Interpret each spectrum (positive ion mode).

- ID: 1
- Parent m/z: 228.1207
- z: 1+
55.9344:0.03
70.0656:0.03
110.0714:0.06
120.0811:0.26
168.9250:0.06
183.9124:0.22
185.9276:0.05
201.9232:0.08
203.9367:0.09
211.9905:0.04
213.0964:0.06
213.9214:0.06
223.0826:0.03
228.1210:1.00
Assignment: Fragments with one fitting formula: 110.0714 C5H8N3+, 70.0656 C4H8N+. No confident formula. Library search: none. Retention 4.3 min. Energy setting: 32.

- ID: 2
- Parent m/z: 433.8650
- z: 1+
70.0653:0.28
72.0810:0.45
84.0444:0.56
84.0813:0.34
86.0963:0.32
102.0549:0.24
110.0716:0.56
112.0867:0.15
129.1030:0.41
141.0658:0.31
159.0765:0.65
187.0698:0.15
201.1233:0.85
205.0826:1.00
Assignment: Fragments with one fitting formula: 159.0765 C6H11N2O3+, 141.0658 C6H9N2O2+, 112.0867 C5H10N3+, 110.0716 C5H8N3+, 102.0549 C4H8NO2+, 86.0963 C5H12N+, 84.0813 C5H10N+, 84.0444 C4H6NO+, 72.0810 C4H10N+, 70.0653 C4H8N+. No confident formula. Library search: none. Retention 4.3 min. Energy setting: 32.

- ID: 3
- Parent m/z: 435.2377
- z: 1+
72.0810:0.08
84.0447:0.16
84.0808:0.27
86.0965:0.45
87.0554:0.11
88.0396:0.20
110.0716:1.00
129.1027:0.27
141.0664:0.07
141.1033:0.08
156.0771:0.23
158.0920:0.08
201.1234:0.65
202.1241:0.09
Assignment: Fragments with one fitting formula: 156.0771 C6H10N3O2+, 141.0664 C6H9N2O2+, 129.1027 C6H13N2O+, 110.0716 C5H8N3+, 88.0396 C3H6NO2+, 87.0554 C3H7N2O+, 86.0965 C5H12N+, 84.0808 C5H10N+, 84.0447 C4H6NO+, 72.0810 C4H10N+. No confident formula. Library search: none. The spectrum may be mixed. Retention 4.3 min. Energy setting: 32.

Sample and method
Source: Homo sapiens
MS platform: Thermo Q Exactive HF-X Orbitrap
Sample metadata: birth outcome: Live birth; material: seminal plasma; clinical group: low semen quality; seminal quality: LSQ
Project: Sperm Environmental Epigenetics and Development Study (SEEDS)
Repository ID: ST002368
